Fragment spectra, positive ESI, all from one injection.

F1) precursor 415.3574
151.0747 999 <C9H11O2+>
177.0914 403 <C11H13O2+>
191.1044 275
205.1212 268 <C13H17O2+>
415.3565 242 <C28H47O2+ (precursor)>
95.0859 84 <C7H11+>
123.0782 64
165.0889 60
172.0956 60
163.0722 59
152.0797 56
111.1154 53
192.1093 52
161.0976 49
178.0910 47
135.0832 45
125.1314 41 <C9H17+>
413.3848 41
Best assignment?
Tentative composition C28H47O2+. This scan alone may not settle the call. (p = 0.85). Observed at 471 s.
Ranked candidates for C28H46O2 [M+H]+: CC(=CCCC1(C)CCc2cc(O)c(C)c(C)c2O1)CCCC(C)CCCC(C)C (0.12) | CC(C)=CCCC(C)CCCC(C)CCCC1(C)CCc2cc(O)c(C)c(C)c2O1 (0.10) | CC(=CCCC(C)CCCC1(C)CCc2cc(O)c(C)c(C)c2O1)CCCC(C)C (0.07) | CC(=CCCC1(C)CCc2c(C)c(O)cc(C)c2O1)CCCC(C)CCCC(C)C (0.07) | CC(C)=CCCC(C)CCCC(C)CCCC1(C)CCc2c(C)c(O)cc(C)c2O1 (0.05) | not listed (0.59)

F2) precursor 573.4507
277.2171 999
261.2213 995 <C18H29O+>
275.1993 479 <C18H27O2+>
135.1171 447 <C10H15+>
93.0689 392 <C7H9+>
81.0690 389 <C6H9+>
121.1010 380 <C9H13+>
107.0848 352 <C8H11+>
95.0845 335 <C7H11+>
295.2240 330
189.1116 321 <C9H17O4+>
159.1168 315 <C12H15+>
149.1344 304
133.1013 290 <C10H13+>
195.1374 280 <C12H19O2+>
243.2093 274 <C18H27+>
455.3543 266
125.0947 260
What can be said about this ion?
Ion C36H61O5+, likely [M+H]+ of C36H60O5; structure open. (p = 0.75). Observed at 466 s.

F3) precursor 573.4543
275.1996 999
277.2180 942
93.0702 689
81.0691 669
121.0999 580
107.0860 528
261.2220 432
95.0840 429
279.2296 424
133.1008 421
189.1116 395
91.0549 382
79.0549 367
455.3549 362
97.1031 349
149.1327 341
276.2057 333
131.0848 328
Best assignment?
Low-mass fragments fit 149.1327 C11H17+, 133.1008 C10H13+, 131.0848 C10H11+, 107.0860 C8H11+, 93.0702 C7H9+, 81.0691 C6H9+. Observed at 463 s.

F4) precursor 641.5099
294.2430 999 <C18H32NO2+>
237.2218 450 <C16H29O+>
399.2860 426 <C21H39N2O5+>
145.0608 336 <C5H9N2O3+>
381.2759 314
106.0499 298 <C3H8NO3+>
266.2474 291 <C17H32NO+>
312.2535 233 <C18H34NO3+>
295.2387 128
163.0717 111 <C5H11N2O4+>
624.5083 84
238.2252 81
135.1172 80 <C10H15+>
95.0857 80 <C7H11+>
623.4976 78 <C36H67N2O6+>
267.2496 76
97.1017 73 <C7H13+>
308.2592 73
What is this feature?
Ion C36H69N2O7+, likely [M+H]+ of C36H68N2O7; structure open. Likely class: Carboxylic acids and derivatives. (p = 0.98). Observed at 466 s.
Ranked candidates for C36H68N2O7 [M+H]+: Topostin D (D640), CCCCCCCCCCCCCC(CC(=O)NCC(=O)NC(CO)C(=O)O)OC(=O)CCCCCCCCCCCC(C)C (0.21) | CC(C)CCCCCCCCCCCC(=O)OC(CCCCCCCCCCC(C)C)CC(=O)NCC(=O)NC(CO)C(=O)O (0.20) | NAGlySer 15:0/16:0, CCCCCCCCCCCCCCC(=O)OC(CCCCCCCC)CCCCCCC(=O)NCC(=O)NC(CO)C(=O)O (0.13) | not listed (0.46)

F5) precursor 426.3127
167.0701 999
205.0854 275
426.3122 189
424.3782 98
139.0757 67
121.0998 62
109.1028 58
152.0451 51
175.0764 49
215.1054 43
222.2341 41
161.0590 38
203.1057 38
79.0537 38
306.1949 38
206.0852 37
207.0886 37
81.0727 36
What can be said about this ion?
Low-mass fragments fit 152.0451 C6H6N3O2+, 139.0757 C8H11O2+. Observed at 471 s.

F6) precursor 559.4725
559.4738 999 <C36H63O4+ (precursor)>
277.2159 874 <C18H29O2+>
95.0842 419
107.0854 381 <C8H11+>
81.0690 327 <C6H9+>
124.0873 318
135.1174 270 <C10H15+>
121.0999 259 <C9H13+>
93.0699 208 <C7H9+>
279.2339 202
133.1013 186 <C10H13+>
131.0872 151
278.2168 148
195.1414 140
151.1115 122 <C10H15O+>
109.1012 120 <C8H13+>
147.1159 112 <C11H15+>
123.1185 102
Identity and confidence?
Tentative composition C36H63O4+. (p = 0.63). Observed at 473 s.

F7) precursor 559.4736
279.2325 999 <C18H31O2+>
559.4720 583 <C36H63O4+ (precursor)>
81.0703 530 <C6H9+>
109.1011 517 <C8H13+>
124.0880 407
95.0846 252 <C7H11+>
123.1164 239 <C9H15+>
280.2357 185
121.1024 180
137.1334 161
263.2313 155
233.2254 128 <C17H29+>
153.1268 123 <C10H17O+>
159.1075 120
175.1485 92 <C13H19+>
319.2615 91 <C21H35O2+>
83.0911 87
125.0855 81
Annotation?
Tentative composition C36H63O4+. This scan alone may not settle the call. (p = 0.89). Observed at 467 s.

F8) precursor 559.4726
279.2324 999 <C18H31O2+>
559.4713 928 <C36H63O4+ (precursor)>
277.2157 604 <C18H29O2+>
135.1159 449 <C10H15+>
93.0694 384 <C7H9+>
95.0850 375 <C7H11+>
79.0545 261 <C6H7+>
121.0999 254
107.0843 252 <C8H11+>
81.0714 180
119.0883 173
556.4425 169
109.1016 162 <C8H13+>
147.1170 160 <C11H15+>
113.0942 152
276.2032 148
171.1183 143
263.2340 143
Which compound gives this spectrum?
Tentative composition C36H63O4+. (p = 0.63). Observed at 472 s.

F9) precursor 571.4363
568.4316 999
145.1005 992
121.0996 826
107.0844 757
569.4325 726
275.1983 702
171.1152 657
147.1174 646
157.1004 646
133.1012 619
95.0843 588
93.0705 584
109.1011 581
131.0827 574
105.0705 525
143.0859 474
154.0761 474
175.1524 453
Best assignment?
Tentative composition C36H59O5+. Observed at 452 s.

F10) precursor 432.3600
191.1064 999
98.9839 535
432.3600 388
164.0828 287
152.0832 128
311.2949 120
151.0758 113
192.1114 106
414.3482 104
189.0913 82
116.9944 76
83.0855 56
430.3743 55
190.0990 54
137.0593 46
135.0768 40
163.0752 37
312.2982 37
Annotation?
Losses from the precursor: H2O to 414.3482. Low-mass fragments fit 83.0855 C6H11+. Observed at 452 s.

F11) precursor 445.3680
139.0750 999 <C8H11O2+>
445.3678 440 <C29H49O3+ (precursor)>
307.3026 341
125.1322 233 <C9H17+>
149.1327 225 <C11H17+>
289.2899 221
83.0858 218 <C6H11+>
123.1160 203 <C9H15+>
81.0700 184 <C6H9+>
193.0855 179 <C11H13O3+>
165.0531 167
137.0593 136 <C8H9O2+>
85.1013 134 <C6H13+>
95.0839 125
97.0999 122
221.1165 120 <C13H17O3+>
427.3499 115
151.0753 109 <C9H11O2+>
What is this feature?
Tentative composition C29H49O3+. (p = 0.69). Observed at 468 s.

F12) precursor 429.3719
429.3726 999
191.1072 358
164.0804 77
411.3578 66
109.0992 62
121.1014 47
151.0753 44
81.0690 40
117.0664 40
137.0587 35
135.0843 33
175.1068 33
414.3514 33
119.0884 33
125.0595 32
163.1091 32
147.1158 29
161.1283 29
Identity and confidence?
The ion is C29H49O2+. Observed at 457 s.

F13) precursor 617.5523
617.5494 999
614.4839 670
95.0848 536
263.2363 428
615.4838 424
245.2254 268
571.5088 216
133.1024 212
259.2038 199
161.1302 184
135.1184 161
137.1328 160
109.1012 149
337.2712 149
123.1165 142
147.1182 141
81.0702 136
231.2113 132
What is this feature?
The ion is C40H73O4+. This scan alone may not settle the call. Observed at 454 s.

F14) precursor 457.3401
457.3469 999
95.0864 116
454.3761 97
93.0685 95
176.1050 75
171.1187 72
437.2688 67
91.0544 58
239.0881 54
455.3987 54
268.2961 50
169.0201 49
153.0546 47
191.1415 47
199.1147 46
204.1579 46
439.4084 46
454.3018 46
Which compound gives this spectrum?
Low-mass fragments fit 153.0546 C8H9O3+, 91.0544 C7H7+. Commonly read as 91.0544 (benzyl or tropylium), though other structures fit. Observed at 464 s.

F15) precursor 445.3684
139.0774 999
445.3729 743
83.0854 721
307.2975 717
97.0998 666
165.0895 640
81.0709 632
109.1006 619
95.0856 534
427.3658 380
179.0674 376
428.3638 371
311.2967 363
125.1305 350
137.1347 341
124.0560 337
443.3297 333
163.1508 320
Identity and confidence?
Low-mass fragments fit 109.1006 C8H13+, 95.0856 C7H11+, 83.0854 C6H11+. Observed at 467 s.

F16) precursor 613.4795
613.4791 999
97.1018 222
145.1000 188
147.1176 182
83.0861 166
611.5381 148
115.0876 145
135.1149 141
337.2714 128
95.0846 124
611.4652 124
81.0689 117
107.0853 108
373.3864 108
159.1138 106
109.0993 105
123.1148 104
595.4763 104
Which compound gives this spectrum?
Low-mass fragments fit 107.0853 C8H11+, 95.0846 C7H11+. Observed at 452 s.

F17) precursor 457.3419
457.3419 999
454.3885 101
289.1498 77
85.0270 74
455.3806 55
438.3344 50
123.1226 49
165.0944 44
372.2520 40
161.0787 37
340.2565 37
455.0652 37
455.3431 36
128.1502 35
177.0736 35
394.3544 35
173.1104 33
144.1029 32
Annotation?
Tentative composition C24H51NaO4P+. Another ion of the same compound would help confirm this. Observed at 463 s.

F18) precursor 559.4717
559.4702 999 <C36H63O4+ (precursor)>
277.2162 654 <C18H29O2+>
135.1162 457 <C10H15+>
279.2320 293 <C18H31O2+>
121.1009 254 <C9H13+>
95.0856 237 <C7H11+>
107.0851 182 <C8H11+>
149.1322 182 <C11H17+>
81.0702 153 <C6H9+>
133.1002 147 <C10H13+>
93.0689 142 <C7H9+>
124.0874 142
79.0537 132 <C6H7+>
147.1165 97 <C11H15+>
119.0841 91
123.1174 86 <C9H15+>
109.1009 84 <C8H13+>
163.1465 84
What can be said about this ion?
Tentative composition C36H63O4+. (p = 0.63). Observed at 474 s.

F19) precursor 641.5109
294.2430 999 <C18H32NO2+>
237.2209 354 <C16H29O+>
399.2863 277 <C21H39N2O5+>
381.2743 257 <C21H37N2O4+>
106.0500 248 <C3H8NO3+>
312.2537 201 <C18H34NO3+>
145.0613 189 <C5H9N2O3+>
330.2650 158 <C21H34N2O+•>
623.5009 151
295.2446 137
266.2479 122 <C17H32NO+>
624.5026 72
382.2791 69
163.0718 66 <C5H11N2O4+>
400.2902 62
417.2962 61 <C21H41N2O6+>
313.2544 57
641.5137 44 <C36H69N2O7+ (precursor)>
Which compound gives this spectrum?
Ion C36H69N2O7+, likely [M+H]+ of C36H68N2O7; structure open. (p = 0.99). Observed at 466 s.
Ranked candidates for C36H68N2O7 [M+H]+: Topostin D (D640), CCCCCCCCCCCCCC(CC(=O)NCC(=O)NC(CO)C(=O)O)OC(=O)CCCCCCCCCCCC(C)C (0.14) | CC(C)CCCCCCCCCCCC(=O)OC(CCCCCCCCCCC(C)C)CC(=O)NCC(=O)NC(CO)C(=O)O (0.14) | NAGlySer 15:0/16:0, CCCCCCCCCCCCCCC(=O)OC(CCCCCCCC)CCCCCCC(=O)NCC(=O)NC(CO)C(=O)O (0.04) | not listed (0.68)

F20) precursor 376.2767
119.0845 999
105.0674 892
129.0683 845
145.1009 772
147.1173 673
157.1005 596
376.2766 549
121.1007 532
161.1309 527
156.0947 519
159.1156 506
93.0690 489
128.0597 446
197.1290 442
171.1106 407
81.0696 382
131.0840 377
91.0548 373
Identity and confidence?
Low-mass fragments fit 157.1005 C12H13+, 145.1009 C11H13+, 121.1007 C9H13+, 119.0845 C9H11+, 93.0690 C7H9+, 81.0696 C6H9+. Observed at 469 s.

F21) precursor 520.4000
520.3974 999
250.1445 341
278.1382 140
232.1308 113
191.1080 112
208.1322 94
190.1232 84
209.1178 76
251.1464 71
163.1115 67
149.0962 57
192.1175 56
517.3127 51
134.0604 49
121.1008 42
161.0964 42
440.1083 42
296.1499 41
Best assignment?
Tentative composition C31H54NO5+. Observed at 453 s.

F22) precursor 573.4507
261.2200 999 <C18H29O+>
275.2001 988 <C18H27O2+>
277.2178 982
81.0695 609 <C6H9+>
189.1120 605 <C9H17O4+>
109.1006 584 <C8H13+>
93.0690 572 <C7H9+>
135.1162 511 <C10H15+>
195.1371 465 <C12H19O2+>
173.1190 461
161.1324 450 <C12H17+>
121.0998 434
125.0957 431 <C8H13O+>
95.0855 407 <C7H11+>
133.0995 378
147.1166 357 <C11H15+>
107.0848 351 <C8H11+>
131.0851 314 <C10H11+>
Best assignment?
Ion C36H61O5+, likely [M+H]+ of C36H60O5; structure open. (p = 0.75). Observed at 465 s.

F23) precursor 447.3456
447.3449 999 <C28H47O4+ (precursor)>
339.3252 679 <C22H43O2+>
340.3309 171
341.3327 62
165.0906 58 <C10H13O2+>
163.1134 40
445.3440 38
311.2971 33
179.0890 33
123.1171 32 <C9H15+>
119.0848 31 <C9H11+>
89.0597 31
159.1171 30 <C12H15+>
445.2402 28
109.1012 27 <C8H13+>
95.0846 25
161.0983 25
180.0740 24
Best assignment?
Tentative composition C28H47O4+. This scan alone may not settle the call. (p = 0.82). Observed at 454 s.

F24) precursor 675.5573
357.2787 999 <C24H37O2+>
358.2819 286
283.2651 225
339.2685 158 <C24H35O+>
284.2646 64
265.2502 60
193.1223 42 <C12H17O2+>
147.1179 35
121.1016 33
321.2531 33
261.1832 33
375.2896 33
311.2762 33
163.1469 30
195.1380 30
215.1794 30
221.1530 30
340.2720 30
Identity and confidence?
Ion C42H75O6+, likely [M+H]+ of C42H74O6; structure open. (p = 0.89). Observed at 459 s.
Ranked candidates for C42H74O6 [M+H]+: CCCCCCC(O)CCCCCCCCCCC(=O)OC1CCC2(C)C(CCC3C2CC(O)C2(C)C(C(C)CCC(=O)O)CCC32)C1 (in silico) (0.08) | CCCCCCC(O)CCCCCCCCCCC(=O)OC1CCC2(C)C(C1)CC(O)C1C2CCC2(C)C(C(C)CCC(=O)O)CCC12 (in silico) (0.06) | not listed (0.86)

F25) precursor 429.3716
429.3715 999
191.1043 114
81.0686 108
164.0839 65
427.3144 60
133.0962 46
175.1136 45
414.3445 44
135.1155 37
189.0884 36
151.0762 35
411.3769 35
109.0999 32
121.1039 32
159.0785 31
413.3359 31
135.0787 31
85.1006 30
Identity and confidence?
Tentative composition C29H49O2+. This scan alone may not settle the call. Observed at 458 s.

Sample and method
Species: Homo sapiens
Mass spectrometer: maXis
Sample metadata: extract: 90% ethanol; material: feces (swab extract); method: RP C18 LC-MS/MS positive, maXis qTOF
Project: AMG 500 antibiotics 09222016
Keywords: Fecal, American Gut, antibiotic
